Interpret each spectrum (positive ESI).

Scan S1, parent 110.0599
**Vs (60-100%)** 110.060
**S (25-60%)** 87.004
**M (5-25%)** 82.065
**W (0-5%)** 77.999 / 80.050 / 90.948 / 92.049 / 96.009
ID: Ion formula probably C6H8NO+. tR 1.3 min.

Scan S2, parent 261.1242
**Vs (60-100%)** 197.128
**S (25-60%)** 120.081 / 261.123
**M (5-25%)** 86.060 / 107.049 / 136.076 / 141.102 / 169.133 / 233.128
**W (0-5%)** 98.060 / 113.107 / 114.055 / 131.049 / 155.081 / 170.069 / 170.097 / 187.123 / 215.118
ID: Ion C14H17N2O3+, likely [M+H]+ of C14H16N2O3; structure open. tR 1.3 min.

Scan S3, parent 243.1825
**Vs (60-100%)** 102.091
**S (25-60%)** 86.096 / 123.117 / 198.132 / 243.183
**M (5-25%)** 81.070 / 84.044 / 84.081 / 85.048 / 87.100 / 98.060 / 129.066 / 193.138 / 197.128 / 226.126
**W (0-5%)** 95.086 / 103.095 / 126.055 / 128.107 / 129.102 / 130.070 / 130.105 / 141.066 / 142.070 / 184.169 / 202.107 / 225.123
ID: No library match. No confident formula. Fragments with one fitting formula: 129.066 C5H9N2O2+, 123.117 C9H15+, 102.091 C5H12NO+, 98.060 C5H8NO+, 86.096 C5H12N+, 84.081 C5H10N+, 84.044 C4H6NO+, 81.070 C6H9+. tR 1.3 min.

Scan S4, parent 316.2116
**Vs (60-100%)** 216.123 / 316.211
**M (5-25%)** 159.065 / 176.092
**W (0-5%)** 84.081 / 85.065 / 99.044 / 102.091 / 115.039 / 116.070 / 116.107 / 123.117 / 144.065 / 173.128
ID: Tentatively COC(=O)CCC(=O)OCCN1C(C)(C)CC(O)CC1(C)C (C16H29NO5, [M+H]+). tR 1.4 min.
Peak assignments: 84.081 C5H10N+ | 85.065 C5H9O+ | 99.044 C5H7O2+ | 102.091 C5H12NO+ | 115.039 C5H7O3+ | 123.117 C9H15+ (loss of C7H15NO5) | 159.065 C7H11O4+ (loss of C9H19NO) | 176.092 C7H14NO4+ (loss of C9H16O) | 216.123 C10H18NO4+ (loss of C6H12O) | 316.211 C16H30NO5+ (precursor)
Structure candidates for C16H29NO5 [M+H]+, most likely first: COC(=O)CCC(=O)OCCN1C(C)(C)CC(O)CC1(C)C, p=0.66 | C=C(CC(=O)OC)OOCCN1C(C)(C)CC(O)CC1(C)C, p=0.06 | COC(=O)CCC(=O)OCCN1C(C)(C)CCC(O)C1(C)C, p=0.03 | not listed, p=0.25

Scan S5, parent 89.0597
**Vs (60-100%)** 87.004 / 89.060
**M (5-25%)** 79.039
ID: Ion formula C4H9O2+; adduct and structure open. A better scan would help confirm this. tR 1.4 min.

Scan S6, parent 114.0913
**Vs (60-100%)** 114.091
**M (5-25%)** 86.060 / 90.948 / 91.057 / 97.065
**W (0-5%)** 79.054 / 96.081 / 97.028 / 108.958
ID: Ion formula C6H12NO+; adduct and structure open. tR 1.5 min.

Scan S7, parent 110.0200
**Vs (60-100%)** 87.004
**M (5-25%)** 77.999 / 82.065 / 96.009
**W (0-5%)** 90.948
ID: Likely magnesium adduct ion: MgC2H4N3O+. A better scan would help confirm this. tR 1.5 min.

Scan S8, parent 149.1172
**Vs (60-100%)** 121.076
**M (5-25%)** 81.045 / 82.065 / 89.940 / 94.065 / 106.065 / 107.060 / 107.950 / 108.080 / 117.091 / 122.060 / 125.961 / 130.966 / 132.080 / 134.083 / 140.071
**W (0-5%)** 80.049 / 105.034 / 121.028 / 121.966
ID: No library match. No confident formula. Neutral losses: CH4O to 117.091. tR 1.5 min.

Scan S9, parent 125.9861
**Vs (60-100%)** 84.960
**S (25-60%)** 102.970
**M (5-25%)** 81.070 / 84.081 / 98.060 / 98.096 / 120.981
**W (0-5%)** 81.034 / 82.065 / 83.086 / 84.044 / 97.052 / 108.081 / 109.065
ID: Likely calcium adduct ion: CaC3H4NO2+. tR 1.6 min.

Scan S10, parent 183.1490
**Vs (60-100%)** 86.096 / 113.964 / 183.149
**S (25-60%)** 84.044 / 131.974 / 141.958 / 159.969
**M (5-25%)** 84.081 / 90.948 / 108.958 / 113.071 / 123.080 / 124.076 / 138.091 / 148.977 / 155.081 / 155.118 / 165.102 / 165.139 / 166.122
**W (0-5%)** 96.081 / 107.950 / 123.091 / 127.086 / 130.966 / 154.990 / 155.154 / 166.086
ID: Ion C10H19N2O+, likely [M+H]+ of C10H18N2O; structure open. tR 1.7 min.

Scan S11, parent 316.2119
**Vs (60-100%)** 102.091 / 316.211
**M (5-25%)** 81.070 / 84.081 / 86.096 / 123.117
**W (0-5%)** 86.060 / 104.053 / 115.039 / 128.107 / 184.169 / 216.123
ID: Ion C16H30NO5+, likely [M+H]+ of C16H29NO5; structure open. tR 1.8 min.
Peak assignments: 81.070 C6H9+ | 84.081 C5H10N+ | 86.096 C5H12N+ | 102.091 C5H12NO+ | 123.117 C9H15+ (loss of C7H15NO5) | 316.211 C16H30NO5+ (precursor)
Structure candidates for C16H29NO5 [M+H]+, most likely first: COC(=O)CCC(=O)OCCN1C(C)(C)CC(O)CC1(C)C, p=0.11 | CC1(C)CC(OC(=O)CCCC(=O)O)CC(C)(C)N1CCO (in silico), p=0.03 | COC(=O)CCC(=O)OC1CC(C)(C)N(CCO)C(C)(C)C1 (in silico), p=0.03 | not listed, p=0.83

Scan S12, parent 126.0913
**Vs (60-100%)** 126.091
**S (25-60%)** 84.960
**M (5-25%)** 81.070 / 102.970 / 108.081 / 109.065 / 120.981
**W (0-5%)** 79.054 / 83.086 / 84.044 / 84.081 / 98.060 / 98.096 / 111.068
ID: Ion C7H12NO+, likely [M+H]+ of C7H11NO; structure open. tR 1.8 min.

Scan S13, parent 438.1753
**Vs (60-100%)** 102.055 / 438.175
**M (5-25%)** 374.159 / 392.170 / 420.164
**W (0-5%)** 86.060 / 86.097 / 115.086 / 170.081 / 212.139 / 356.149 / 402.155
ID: Ion formula probably C21H28NO9+. tR 1.8 min.
Peak assignments: 102.055 C4H8NO2+ | 374.159 C20H24NO6+ (loss of CH2O2 + H2O) | 392.170 C20H26NO7+ (loss of CH2O2) | 420.164 C21H26NO8+ (loss of H2O) | 438.175 C21H28NO9+ (precursor)

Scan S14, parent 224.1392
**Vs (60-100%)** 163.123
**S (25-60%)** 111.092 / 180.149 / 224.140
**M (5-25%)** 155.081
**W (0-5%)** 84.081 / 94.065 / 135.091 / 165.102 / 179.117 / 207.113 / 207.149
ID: Ion formula C11H18N3O2+; adduct and structure open. A better scan would help confirm this. tR 1.8 min.
Peak assignments: 111.092 C6H11N2+ (loss of C5H7NO2) | 155.081 C7H11N2O2+ (loss of C4H7N) | 163.123 C10H15N2+ (loss of CH3NO2) | 180.149 C10H18N3+ (loss of CO2) | 224.140 C11H18N3O2+ (precursor)

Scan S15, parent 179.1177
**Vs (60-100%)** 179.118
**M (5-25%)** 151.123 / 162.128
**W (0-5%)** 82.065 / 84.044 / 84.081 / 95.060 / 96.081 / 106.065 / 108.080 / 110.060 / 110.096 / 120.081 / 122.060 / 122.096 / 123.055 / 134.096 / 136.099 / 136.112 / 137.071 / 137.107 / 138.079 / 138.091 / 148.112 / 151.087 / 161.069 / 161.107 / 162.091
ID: Ion formula C10H15N2O+; adduct and structure open. tR 1.9 min.
Peak assignments: 82.065 C5H8N+ (loss of C5H7NO) | 84.044 C4H6NO+ (loss of C6H9N) | 84.081 C5H10N+ (loss of C5H5NO) | 95.060 C5H7N2+ (loss of C5H8O) | 96.081 C6H10N+ (loss of C4H5NO) | 106.065 C7H8N+ (loss of C3H7NO) | 108.080 C7H10N+ (loss of C3H5NO) | 110.060 C6H8NO+ (loss of C4H7N) | 110.096 C7H12N+ (loss of C3H3NO) | 120.081 C8H10N+ (loss of C2H5NO) | 122.060 C7H8NO+ (loss of C3H7N) | 122.096 C8H12N+ (loss of C2H3NO) | 123.055 C6H7N2O+ (loss of C4H8) | 134.096 C9H12N+ (loss of CH3NO) | 136.112 C9H14N+ (loss of HNCO) | 137.071 C7H9N2O+ (loss of C3H6) | 137.107 C8H13N2+ (loss of C2H2O) | 138.091 C8H12NO+ (loss of C2H3N) | 151.087 C8H11N2O+ (loss of C2H4) | 151.123 C9H15N2+ (loss of CO) | 161.107 C10H13N2+ (loss of H2O) | 162.091 C10H12NO+ (loss of NH3) | 179.118 C10H15N2O+ (precursor)

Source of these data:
Organism: Homo sapiens
Acquired on: Q Exactive
Study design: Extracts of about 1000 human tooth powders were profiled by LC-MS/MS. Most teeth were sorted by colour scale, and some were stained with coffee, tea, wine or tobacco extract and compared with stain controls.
Clinical group: no disease reported
Extract: methanol-water (1:1)
Material: tooth powder
Method: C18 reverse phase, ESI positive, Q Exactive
Study: phase2 1000 teeth
Repository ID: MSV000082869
